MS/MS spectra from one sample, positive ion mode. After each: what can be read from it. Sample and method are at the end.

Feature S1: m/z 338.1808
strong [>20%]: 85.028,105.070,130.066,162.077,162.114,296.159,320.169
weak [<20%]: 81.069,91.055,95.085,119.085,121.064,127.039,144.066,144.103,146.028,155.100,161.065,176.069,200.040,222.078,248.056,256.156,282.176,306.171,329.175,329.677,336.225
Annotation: Losses from the precursor: H2O to 320.169. Fragments with one fitting formula: 162.114 C7H16NO3+, 144.066 C6H10NO3+, 130.066 C9H8N+, 105.070 C8H9+, 95.085 C7H11+, 91.055 C7H7+, 85.028 C4H5O2+, 81.069 C6H9+. Elutes at 3.3 min.

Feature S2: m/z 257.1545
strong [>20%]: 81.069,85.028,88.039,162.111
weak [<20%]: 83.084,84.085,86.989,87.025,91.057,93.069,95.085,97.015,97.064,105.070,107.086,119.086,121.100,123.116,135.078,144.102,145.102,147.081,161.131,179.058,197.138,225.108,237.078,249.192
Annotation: Tentative composition C17H21O2+. (p = 0.84). Elutes at 3.3 min.
Fragment ions: 85.028 C4H5O2+ | 95.085 C7H11+ | 105.070 C8H9+ | 107.086 C8H11+ | 119.086 C9H11+ | 123.116 C9H15+ | 145.102 C11H13+ | 147.081 C10H11O+

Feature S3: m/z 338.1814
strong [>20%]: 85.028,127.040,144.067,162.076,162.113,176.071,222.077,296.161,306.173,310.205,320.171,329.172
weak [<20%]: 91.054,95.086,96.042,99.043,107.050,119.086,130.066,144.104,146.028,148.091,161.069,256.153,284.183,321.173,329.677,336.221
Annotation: Losses from the precursor: H2O to 320.171. Formula candidates: C14H28NO8+ (score 0.85, explains 61%). If right, neutral C14H27NO8, [M+H]+. Assuming C14H28NO8+: main product ions: 320.171 C14H26NO7+, 222.077 C11H12NO4+, 176.071 C10H10NO2+, 162.113 C7H16NO3+, 162.076 C6H12NO4+, 144.067 C6H10NO3+, 130.066 C9H8N+, 127.040 C6H7O3+, 119.086 C9H11+, 107.050 C7H7O+, 95.086 C7H11+, 91.054 C7H7+, 85.028 C4H5O2+. Elutes at 3.3 min.

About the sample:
Source: Homo sapiens
Instrument: maXis
Clinical group: rotavirus vaccine responder
Cesarean delivery: No
Treatment: antibiotic use: <6 months
Material: stool
Extract: 90% ethanol
Dataset: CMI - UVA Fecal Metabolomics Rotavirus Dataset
Keywords: CMI, GNPS, Fecal, Metabolomics
